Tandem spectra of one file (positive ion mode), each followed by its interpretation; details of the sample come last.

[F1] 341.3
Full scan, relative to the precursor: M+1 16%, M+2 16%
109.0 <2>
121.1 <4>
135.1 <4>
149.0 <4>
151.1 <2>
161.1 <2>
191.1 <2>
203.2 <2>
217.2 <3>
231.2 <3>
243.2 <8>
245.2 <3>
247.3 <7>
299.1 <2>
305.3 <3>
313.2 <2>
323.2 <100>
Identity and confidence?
Ion formula probably C23H33O2+. The call may need more than this one scan. Retention time: 84.4 min. Collision energy 35.

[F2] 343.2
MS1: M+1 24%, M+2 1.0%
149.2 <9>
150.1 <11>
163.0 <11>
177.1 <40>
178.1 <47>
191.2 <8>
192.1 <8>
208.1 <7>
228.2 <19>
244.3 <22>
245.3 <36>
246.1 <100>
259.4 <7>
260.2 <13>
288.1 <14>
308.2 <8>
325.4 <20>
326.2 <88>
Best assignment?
Ion formula probably C22H31O3+. This scan alone may not settle the call. Retention time: 84.4 min. Collision energy 35.

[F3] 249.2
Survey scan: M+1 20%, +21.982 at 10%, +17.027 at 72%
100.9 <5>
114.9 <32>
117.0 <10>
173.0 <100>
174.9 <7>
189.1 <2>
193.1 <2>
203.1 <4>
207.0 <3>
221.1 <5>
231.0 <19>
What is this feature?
Ion formula probably C13H29O4+. This scan alone may not settle the call. Retention time: 84.3 min. Collision energy 35.

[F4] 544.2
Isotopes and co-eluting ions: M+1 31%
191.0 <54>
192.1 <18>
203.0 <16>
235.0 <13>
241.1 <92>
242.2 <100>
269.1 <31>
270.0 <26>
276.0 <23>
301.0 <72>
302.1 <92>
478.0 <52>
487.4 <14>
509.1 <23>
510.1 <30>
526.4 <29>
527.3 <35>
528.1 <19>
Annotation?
Ion formula probably C28H34NO10+. This scan alone may not settle the call. Retention time: 84.7 min. Collision energy 35.

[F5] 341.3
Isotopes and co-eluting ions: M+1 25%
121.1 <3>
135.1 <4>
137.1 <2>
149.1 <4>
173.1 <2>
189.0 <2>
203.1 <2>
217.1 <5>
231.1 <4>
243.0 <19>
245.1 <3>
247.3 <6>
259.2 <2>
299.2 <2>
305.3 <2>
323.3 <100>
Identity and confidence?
Ion formula probably C23H33O2+. The call may need more than this one scan. Retention time: 84.4 min. Collision energy 35.

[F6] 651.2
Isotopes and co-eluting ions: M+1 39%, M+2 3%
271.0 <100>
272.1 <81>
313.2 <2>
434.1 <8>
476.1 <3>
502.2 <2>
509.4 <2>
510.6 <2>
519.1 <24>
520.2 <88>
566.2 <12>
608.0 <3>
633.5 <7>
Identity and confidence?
Composition C29H31O17+; not identified further. This scan alone may not settle the call. Retention time: 84.5 min. Collision energy 35.

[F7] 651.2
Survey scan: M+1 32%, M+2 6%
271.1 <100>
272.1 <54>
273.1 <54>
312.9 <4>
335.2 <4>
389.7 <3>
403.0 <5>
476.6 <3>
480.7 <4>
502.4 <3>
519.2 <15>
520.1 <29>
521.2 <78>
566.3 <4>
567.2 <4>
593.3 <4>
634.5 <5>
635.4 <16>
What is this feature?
Composition C29H31O17+; not identified further. This scan alone may not settle the call. Retention time: 84.7 min. Collision energy 35.

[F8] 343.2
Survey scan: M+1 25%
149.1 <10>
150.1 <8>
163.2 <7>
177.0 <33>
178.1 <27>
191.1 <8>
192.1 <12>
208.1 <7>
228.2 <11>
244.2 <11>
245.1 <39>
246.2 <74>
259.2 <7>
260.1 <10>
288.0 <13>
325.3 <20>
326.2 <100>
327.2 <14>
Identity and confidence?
Ion formula probably C22H31O3+. This scan alone may not settle the call. Retention time: 84.4 min. Collision energy 35.

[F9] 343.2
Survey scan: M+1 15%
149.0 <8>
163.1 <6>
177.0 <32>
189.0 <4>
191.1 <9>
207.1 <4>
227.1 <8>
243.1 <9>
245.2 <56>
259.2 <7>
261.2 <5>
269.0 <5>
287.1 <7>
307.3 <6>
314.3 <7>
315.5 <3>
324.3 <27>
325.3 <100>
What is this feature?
Ion formula probably C22H31O3+. This scan alone may not settle the call. Retention time: 84.3 min. Collision energy 35.

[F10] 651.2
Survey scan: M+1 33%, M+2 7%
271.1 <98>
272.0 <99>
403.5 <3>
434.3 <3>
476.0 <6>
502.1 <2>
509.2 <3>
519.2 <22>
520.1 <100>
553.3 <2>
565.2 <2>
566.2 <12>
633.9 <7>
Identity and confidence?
Composition C29H31O17+; not identified further. This scan alone may not settle the call. Retention time: 84.5 min. Collision energy 35.

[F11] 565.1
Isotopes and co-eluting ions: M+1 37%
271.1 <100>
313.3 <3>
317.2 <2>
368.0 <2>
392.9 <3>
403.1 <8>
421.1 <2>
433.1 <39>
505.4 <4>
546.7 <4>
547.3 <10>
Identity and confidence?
Ion formula probably C28H30KO10+. Another ion of the same compound would help confirm this. Retention time: 84.7 min. Collision energy 35.

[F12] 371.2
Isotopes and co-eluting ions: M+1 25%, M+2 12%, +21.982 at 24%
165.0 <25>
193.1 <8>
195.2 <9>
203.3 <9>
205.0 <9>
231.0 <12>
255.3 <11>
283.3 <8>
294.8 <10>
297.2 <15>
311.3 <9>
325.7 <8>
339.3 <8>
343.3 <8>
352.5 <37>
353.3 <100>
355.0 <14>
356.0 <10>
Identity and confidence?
Ion formula probably C21H32NaO4+. The call may need more than this one scan. Retention time: 84.7 min. Collision energy 35.

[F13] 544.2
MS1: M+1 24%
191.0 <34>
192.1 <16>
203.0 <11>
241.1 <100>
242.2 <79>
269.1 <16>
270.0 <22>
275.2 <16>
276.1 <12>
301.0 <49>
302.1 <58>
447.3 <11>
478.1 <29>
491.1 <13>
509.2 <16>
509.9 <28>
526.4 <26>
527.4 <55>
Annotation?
Ion formula probably C28H34NO10+. This scan alone may not settle the call. Retention time: 84.6 min. Collision energy 35.

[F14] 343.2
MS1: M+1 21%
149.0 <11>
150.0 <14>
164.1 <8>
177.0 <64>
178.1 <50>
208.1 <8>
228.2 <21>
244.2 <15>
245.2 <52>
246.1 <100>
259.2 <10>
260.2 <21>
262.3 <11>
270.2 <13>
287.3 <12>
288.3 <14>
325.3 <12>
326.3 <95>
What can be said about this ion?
Ion formula probably C22H31O3+. This scan alone may not settle the call. Retention time: 84.4 min. Collision energy 35.

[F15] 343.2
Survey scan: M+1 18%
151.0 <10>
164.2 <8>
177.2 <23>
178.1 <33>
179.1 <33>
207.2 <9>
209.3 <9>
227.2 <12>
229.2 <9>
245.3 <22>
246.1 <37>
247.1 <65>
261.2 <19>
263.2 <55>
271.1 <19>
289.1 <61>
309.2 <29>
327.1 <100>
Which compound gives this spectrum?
Ion formula probably C22H31O3+. This scan alone may not settle the call. Retention time: 84.6 min. Collision energy 35.

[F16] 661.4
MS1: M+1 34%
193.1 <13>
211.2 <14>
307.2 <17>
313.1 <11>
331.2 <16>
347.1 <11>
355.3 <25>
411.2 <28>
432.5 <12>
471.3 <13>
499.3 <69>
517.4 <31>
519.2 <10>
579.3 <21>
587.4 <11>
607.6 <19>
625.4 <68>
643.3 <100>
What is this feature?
Ion formula probably C37H57O10+. The call may need more than this one scan. Retention time: 84.7 min. Collision energy 35.

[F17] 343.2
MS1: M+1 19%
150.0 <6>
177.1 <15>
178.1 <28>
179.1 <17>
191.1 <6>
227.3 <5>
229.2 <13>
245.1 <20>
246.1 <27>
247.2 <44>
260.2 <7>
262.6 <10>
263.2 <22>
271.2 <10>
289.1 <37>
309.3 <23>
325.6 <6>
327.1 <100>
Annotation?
Composition C22H31O3+; not identified further. This scan alone may not settle the call. Retention time: 84.6 min. Collision energy 35.

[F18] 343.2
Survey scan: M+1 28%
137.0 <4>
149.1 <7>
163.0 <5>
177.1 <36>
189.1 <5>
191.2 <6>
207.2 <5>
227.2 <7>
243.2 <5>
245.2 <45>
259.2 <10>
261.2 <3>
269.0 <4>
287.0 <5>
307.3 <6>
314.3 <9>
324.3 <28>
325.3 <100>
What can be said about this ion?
Ion formula probably C22H31O3+. This scan alone may not settle the call. Retention time: 84.3 min. Collision energy 35.

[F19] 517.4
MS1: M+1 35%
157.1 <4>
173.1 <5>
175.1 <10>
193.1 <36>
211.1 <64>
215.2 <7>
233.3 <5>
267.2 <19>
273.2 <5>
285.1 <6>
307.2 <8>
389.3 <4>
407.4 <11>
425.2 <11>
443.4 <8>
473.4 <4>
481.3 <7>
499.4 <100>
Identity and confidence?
Ion formula probably C31H49O6+. The call may need more than this one scan. Retention time: 84.6 min. Collision energy 35.

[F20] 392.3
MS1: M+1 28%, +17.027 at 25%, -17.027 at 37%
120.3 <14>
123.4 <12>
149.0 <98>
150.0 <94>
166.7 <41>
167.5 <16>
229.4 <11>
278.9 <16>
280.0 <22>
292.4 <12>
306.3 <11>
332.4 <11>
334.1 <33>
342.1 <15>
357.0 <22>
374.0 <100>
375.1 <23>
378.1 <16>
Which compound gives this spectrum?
Ion formula probably C23H38NO4+. The call may need more than this one scan. Retention time: 84.4 min. Collision energy 35.

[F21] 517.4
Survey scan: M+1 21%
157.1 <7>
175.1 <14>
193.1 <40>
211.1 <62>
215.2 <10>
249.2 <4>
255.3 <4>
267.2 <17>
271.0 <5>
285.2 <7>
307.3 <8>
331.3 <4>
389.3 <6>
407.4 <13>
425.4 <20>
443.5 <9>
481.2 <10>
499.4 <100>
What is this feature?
Ion formula probably C31H49O6+. The call may need more than this one scan. Retention time: 84.6 min. Collision energy 35.

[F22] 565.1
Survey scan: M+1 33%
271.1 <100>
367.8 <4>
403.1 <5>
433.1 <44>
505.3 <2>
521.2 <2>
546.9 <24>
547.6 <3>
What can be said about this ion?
Ion formula probably C28H30KO10+. Another ion of the same compound would help confirm this. Retention time: 84.7 min. Collision energy 35.

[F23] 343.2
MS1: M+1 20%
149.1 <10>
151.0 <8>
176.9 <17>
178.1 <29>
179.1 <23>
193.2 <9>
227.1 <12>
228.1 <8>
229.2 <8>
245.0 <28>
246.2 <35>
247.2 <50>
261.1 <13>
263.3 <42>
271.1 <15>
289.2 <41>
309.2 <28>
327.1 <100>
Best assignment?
Composition C22H31O3+; not identified further. This scan alone may not settle the call. Retention time: 84.6 min. Collision energy 35.

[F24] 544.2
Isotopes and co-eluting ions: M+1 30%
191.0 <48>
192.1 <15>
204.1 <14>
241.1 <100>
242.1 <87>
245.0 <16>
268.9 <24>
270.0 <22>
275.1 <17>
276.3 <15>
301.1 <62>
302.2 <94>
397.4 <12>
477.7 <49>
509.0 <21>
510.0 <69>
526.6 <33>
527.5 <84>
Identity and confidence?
Ion formula probably C28H34NO10+. This scan alone may not settle the call. Retention time: 84.6 min. Collision energy 35.

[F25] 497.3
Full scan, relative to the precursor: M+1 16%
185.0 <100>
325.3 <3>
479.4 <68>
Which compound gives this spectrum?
Composition C23H50N2O7P+; not identified further. Another ion of the same compound would help confirm this. Retention time: 84.8 min. Collision energy 35.

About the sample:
Listed for the study as a whole: Petroselinum crispum, blank sample
MS platform: LTQ-FT (Thermo Fisher Scientific)
Sample: cultivar: Paramount; tissue: shoot; treatment: greenhouse grown, 15N labeled; organism: Petroselinum crispum
Data set: LC-MS analysis of parsley
